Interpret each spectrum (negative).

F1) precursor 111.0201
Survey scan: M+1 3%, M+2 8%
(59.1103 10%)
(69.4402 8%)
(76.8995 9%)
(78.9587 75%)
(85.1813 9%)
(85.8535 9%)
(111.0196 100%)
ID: Best ion formula, uncertain: C4H3N2O2-. A better scan would help confirm this. RT = 2.2 min Energy setting: 35.

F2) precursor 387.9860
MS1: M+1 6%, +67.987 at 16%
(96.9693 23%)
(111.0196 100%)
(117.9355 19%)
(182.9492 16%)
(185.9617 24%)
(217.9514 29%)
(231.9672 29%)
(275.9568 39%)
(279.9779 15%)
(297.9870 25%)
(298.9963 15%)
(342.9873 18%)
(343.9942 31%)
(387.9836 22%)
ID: Reads as inorganic or metal-containing ion. Confidence 0.80. RT = 2.2 min Energy setting: 35.

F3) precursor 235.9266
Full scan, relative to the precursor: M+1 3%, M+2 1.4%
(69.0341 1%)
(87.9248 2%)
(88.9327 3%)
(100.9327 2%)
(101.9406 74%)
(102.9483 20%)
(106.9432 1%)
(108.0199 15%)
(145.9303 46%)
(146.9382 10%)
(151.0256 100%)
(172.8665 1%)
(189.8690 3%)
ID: Reads as inorganic or metal-containing ion. Confidence 0.80. RT = 2.0 min Energy setting: 35.

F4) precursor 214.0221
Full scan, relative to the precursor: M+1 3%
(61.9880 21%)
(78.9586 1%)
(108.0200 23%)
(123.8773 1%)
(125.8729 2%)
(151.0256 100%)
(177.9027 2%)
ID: Ion formula C5H4N5O5-; adduct and structure open. RT = 2.0 min Energy setting: 35.

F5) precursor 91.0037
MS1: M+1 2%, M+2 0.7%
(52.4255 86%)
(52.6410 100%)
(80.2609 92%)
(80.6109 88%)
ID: Best ion formula, uncertain: C2H3O4-. A better scan would help confirm this. Some main peaks are unassigned, so the spectrum may be mixed. RT = 2.0 min Energy setting: 35.

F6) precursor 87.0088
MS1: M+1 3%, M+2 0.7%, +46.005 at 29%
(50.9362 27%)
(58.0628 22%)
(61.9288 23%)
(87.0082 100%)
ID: Ion formula C3H3O3-; adduct and structure open. RT = 2.2 min Energy setting: 35.

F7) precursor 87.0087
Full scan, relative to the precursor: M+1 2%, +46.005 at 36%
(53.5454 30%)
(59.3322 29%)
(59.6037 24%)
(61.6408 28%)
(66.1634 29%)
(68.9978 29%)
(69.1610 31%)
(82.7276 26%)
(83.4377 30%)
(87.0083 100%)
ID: Best ion formula, uncertain: C3H3O3-. A better scan would help confirm this. Some main peaks are unassigned, so the spectrum may be mixed. RT = 2.1 min Energy setting: 35.

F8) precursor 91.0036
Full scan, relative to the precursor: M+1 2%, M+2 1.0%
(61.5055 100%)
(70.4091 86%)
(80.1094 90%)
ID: Best ion formula, uncertain: C2H3O4-. A better scan would help confirm this. Some main peaks are unassigned, so the spectrum may be mixed. RT = 2.1 min Energy setting: 35.

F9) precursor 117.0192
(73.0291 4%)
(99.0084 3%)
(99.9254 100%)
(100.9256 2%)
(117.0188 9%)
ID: Ion formula C4H5O4-; adduct and structure open. The spectrum may be mixed. RT = 2.0 min Energy setting: 35.

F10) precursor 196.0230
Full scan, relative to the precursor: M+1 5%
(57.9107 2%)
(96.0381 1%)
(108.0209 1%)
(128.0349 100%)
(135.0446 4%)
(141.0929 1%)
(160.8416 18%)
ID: Reads as inorganic or metal-containing ion. A better scan would help confirm this. Confidence 0.78. RT = 2.1 min Energy setting: 35.

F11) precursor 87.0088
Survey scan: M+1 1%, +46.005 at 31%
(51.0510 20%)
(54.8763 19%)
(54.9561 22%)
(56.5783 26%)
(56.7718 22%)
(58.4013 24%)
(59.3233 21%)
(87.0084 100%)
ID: Best ion formula, uncertain: C3H3O3-. Another ion of the same compound would help confirm this. Some main peaks are unassigned, so the spectrum may be mixed. RT = 1.9 min Energy setting: 35.

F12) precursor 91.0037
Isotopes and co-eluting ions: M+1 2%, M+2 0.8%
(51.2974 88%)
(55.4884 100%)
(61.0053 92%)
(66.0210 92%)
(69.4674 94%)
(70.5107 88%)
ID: Best ion formula, uncertain: C2H3O4-. A better scan would help confirm this. Some main peaks are unassigned, so the spectrum may be mixed. RT = 2.2 min Energy setting: 35.

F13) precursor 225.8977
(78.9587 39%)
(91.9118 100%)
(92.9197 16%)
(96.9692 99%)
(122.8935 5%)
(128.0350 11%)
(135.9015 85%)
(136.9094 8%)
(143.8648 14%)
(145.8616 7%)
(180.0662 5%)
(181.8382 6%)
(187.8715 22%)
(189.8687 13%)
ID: Reads as inorganic or metal-containing ion. Confidence 0.80. The spectrum may be mixed. RT = 1.9 min Energy setting: 35.

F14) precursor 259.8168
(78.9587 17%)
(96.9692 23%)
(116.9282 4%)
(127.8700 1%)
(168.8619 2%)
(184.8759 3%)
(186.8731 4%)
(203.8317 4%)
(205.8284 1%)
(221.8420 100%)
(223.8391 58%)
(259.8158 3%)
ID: Reads as inorganic or metal-containing ion. Confidence 0.80. RT = 2.0 min Energy setting: 35.

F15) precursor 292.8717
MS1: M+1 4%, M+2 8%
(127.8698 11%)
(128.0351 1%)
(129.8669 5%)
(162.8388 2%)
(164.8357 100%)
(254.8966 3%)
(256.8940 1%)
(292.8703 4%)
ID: Reads as inorganic or metal-containing ion. Confidence 0.80. RT = 1.9 min Energy setting: 35.

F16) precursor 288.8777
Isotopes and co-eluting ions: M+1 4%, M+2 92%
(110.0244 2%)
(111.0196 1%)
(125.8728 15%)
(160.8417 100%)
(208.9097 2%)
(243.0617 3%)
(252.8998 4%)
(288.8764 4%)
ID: Reads as inorganic or metal-containing ion. Confidence 0.80. RT = 1.9 min Energy setting: 35.

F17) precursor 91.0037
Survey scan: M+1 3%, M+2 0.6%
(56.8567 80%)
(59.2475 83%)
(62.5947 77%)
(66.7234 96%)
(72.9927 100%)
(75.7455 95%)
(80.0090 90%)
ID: Best ion formula, uncertain: C2H3O4-. A better scan would help confirm this. Some main peaks are unassigned, so the spectrum may be mixed. RT = 2.2 min Energy setting: 35.

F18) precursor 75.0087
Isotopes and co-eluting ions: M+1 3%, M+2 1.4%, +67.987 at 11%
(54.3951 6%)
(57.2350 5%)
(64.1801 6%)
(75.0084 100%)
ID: Ion formula C2H3O3-; adduct and structure open. A better scan would help confirm this. RT = 2.2 min Energy setting: 35.

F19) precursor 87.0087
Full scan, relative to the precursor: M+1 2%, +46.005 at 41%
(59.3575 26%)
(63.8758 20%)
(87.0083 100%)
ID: Best ion formula, uncertain: C3H3O3-. A better scan would help confirm this. RT = 2.0 min Energy setting: 35.

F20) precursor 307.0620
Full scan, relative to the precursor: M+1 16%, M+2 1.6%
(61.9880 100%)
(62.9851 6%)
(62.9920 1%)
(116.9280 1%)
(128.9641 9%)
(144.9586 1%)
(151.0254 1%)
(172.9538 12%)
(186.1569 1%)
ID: No annotation. RT = 2.0 min Energy setting: 35.

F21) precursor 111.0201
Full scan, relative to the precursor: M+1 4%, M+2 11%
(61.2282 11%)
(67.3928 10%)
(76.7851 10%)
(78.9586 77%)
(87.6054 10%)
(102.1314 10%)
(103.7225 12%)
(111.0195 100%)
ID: Best ion formula, uncertain: C4H3N2O2-. A better scan would help confirm this. Some main peaks are unassigned, so the spectrum may be mixed. RT = 2.3 min Energy setting: 35.

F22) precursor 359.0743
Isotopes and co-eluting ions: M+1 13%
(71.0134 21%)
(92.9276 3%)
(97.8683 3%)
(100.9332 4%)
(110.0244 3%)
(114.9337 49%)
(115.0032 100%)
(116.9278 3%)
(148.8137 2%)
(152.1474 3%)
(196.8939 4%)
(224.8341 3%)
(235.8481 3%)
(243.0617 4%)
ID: Unknown. RT = 2.2 min Energy setting: 35.

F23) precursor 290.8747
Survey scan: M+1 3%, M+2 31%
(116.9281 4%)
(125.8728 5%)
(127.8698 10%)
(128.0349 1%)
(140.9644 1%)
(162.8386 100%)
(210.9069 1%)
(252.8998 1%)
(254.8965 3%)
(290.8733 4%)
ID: Reads as inorganic or metal-containing ion. Confidence 0.80. RT = 1.9 min Energy setting: 35.

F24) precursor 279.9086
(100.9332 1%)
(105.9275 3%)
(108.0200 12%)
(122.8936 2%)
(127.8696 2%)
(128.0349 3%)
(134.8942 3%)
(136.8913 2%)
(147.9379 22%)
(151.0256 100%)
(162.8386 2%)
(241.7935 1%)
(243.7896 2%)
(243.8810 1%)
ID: Reads as inorganic or metal-containing ion. A better scan would help confirm this. Confidence 0.78. The spectrum may be mixed. RT = 2.0 min Energy setting: 35.

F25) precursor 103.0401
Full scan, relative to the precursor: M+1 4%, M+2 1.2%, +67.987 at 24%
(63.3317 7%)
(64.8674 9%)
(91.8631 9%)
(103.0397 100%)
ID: Ion formula C4H7O3-; adduct and structure open. A better scan would help confirm this. RT = 2.3 min Energy setting: 35.

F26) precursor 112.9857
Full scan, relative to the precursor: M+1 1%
(53.2339 12%)
(66.2102 13%)
(66.9294 12%)
(68.9954 100%) CF3- (CO2 lost)
(69.0341 12%)
(93.2697 14%)
(110.1741 14%)
ID: Likely Trifluoroacetic acid, O=C(O)C(F)(F)F (C2HF3O2, [M-H]-). Class: Carboxylic acids and derivatives. Confidence 0.81. RT = 2.0 min Energy setting: 35.
Ranked candidates for C2HF3O2 [M-H]-: Trifluoroacetic acid, O=C(O)C(F)(F)F (81%); something else (19%)

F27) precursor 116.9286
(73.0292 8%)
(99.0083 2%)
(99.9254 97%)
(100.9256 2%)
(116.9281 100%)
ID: Reads as inorganic or metal-containing ion. A better scan would help confirm this. Confidence 0.78. RT = 2.0 min Energy setting: 35.

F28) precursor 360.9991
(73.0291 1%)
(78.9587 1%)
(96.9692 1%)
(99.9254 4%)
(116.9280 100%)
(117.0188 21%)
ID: Reads as inorganic or metal-containing ion. Confidence 0.80. RT = 2.0 min Energy setting: 35.

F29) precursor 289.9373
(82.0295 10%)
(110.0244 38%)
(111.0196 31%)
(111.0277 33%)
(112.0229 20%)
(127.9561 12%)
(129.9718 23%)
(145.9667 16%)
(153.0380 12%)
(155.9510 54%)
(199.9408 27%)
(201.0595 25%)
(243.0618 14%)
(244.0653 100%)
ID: Reads as inorganic or metal-containing ion. A better scan would help confirm this. Confidence 0.78. The spectrum may be mixed. RT = 2.1 min Energy setting: 35.

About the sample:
Species: Homo sapiens
Acquired on: Thermo Fusion Tribrid Orbitrap
Preparation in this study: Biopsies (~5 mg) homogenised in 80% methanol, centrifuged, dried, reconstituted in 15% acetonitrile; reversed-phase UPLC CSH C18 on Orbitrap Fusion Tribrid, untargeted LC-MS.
Material: colon biopsy
Treatment: after FMT-AID
Clinical group: ulcerative colitis
This injection: factor: Post-FMT; sample source: Biopsy
Study: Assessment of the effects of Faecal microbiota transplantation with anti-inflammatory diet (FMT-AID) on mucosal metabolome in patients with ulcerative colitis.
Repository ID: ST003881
